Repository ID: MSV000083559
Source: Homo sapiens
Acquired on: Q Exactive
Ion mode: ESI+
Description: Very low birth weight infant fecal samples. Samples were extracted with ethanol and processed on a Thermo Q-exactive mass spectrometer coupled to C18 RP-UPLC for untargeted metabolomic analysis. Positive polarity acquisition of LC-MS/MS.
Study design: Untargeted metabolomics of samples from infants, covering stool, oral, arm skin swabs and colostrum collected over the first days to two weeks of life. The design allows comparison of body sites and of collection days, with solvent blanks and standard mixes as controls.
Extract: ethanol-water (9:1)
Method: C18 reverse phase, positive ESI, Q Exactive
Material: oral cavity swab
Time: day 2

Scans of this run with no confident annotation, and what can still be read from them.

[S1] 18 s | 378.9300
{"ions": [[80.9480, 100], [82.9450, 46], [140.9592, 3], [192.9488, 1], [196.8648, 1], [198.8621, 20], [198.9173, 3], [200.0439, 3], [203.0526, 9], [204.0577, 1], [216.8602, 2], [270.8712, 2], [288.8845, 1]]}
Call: Likely inorganic or metal-containing ion. Confidence 0.80.

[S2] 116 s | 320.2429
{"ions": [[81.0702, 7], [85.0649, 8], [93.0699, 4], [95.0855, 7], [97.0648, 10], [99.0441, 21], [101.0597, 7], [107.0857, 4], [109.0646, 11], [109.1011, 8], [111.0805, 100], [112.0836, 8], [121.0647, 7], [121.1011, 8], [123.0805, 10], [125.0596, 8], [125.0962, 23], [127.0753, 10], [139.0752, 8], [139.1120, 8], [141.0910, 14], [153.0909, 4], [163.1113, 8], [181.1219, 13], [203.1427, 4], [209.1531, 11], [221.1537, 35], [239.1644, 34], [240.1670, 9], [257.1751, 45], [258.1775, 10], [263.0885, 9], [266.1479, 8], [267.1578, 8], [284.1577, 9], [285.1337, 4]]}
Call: Likely formula C16H30O5 ([M+NH4]+, ion C16H34NO5+). Confidence 0.86.
Fragment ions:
- 257.1751: C14H25O4+ (loss of C2H9NO)
- 239.1644: C14H23O3+ (loss of C2H11NO2)
- 221.1537: C14H21O2+ (loss of C2H13NO3)
- 209.1531: C13H21O2+
- 203.1427: C14H19O+
- 163.1113: C11H15O+
- 153.0909: C9H13O2+
- 141.0910: C8H13O2+
- 139.1120: C9H15O+
- 139.0752: C8H11O2+
- 127.0753: C7H11O2+
- 125.0962: C8H13O+
- 125.0596: C7H9O2+
- 123.0805: C8H11O+
- 121.1011: C9H13+
- 121.0647: C8H9O+
- 111.0805: C7H11O+
- 109.1011: C8H13+
- 109.0646: C7H9O+
- 101.0597: C5H9O2+
- 99.0441: C5H7O2+
- 97.0648: C6H9O+
- 95.0855: C7H11+
- 93.0699: C7H9+
- 85.0649: C5H9O+
- 81.0702: C6H9+

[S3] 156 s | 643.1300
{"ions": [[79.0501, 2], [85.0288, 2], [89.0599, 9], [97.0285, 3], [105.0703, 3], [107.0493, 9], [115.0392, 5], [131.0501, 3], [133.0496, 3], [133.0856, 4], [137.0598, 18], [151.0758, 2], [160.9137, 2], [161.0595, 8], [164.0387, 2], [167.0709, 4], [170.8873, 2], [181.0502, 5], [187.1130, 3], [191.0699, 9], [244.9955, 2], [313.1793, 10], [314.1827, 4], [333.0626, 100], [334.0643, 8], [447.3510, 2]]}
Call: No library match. No formula scored well. Fragments with one fitting formula: 107.0493 C7H7O+, 89.0599 C4H9O2+.

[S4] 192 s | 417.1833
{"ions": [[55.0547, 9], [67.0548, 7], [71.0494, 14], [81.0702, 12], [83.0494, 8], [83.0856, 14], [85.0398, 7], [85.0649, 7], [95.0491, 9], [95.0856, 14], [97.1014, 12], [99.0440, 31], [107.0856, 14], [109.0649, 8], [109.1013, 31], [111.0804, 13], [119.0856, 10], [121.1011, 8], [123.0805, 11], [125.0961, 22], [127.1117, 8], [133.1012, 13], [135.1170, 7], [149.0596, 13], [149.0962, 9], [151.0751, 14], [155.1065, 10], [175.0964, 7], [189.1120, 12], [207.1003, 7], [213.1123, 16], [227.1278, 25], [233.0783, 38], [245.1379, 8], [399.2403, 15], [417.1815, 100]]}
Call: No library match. No formula scored well. Fragments with one fitting formula: 149.0962 C10H13O+, 135.1170 C10H15+, 133.1012 C10H13+, 127.1117 C8H15O+, 125.0961 C8H13O+, 123.0805 C8H11O+, 121.1011 C9H13+, 119.0856 C9H11+, 111.0804 C7H11O+, 109.1013 C8H13+, 109.0649 C7H9O+, 107.0856 C8H11+, 99.0440 C5H7O2+, 97.1014 C7H13+, 95.0856 C7H11+, 95.0491 C6H7O+, 85.0649 C5H9O+, 85.0398 C3H5N2O+, 83.0856 C6H11+, 83.0494 C5H7O+, 81.0702 C6H9+, 71.0494 C4H7O+, 67.0548 C5H7+, 55.0547 C4H7+.

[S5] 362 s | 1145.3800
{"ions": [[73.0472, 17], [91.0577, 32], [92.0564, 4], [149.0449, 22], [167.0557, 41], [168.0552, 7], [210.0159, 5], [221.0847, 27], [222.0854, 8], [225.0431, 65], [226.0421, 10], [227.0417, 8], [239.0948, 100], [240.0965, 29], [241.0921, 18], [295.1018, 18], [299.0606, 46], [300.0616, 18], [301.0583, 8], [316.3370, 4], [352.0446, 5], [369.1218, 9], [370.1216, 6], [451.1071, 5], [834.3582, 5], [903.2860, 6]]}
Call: Likely siloxane background ion. Confidence 0.95.

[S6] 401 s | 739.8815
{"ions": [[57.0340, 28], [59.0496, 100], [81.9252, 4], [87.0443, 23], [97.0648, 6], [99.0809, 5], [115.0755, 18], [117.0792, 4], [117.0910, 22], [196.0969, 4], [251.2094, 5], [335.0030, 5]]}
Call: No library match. No formula scored well. Fragments with one fitting formula: 117.0910 C6H13O2+, 115.0755 C6H11O2+, 99.0809 C6H11O+, 97.0648 C6H9O+, 87.0443 C4H7O2+, 59.0496 C3H7O+, 57.0340 C3H5O+.
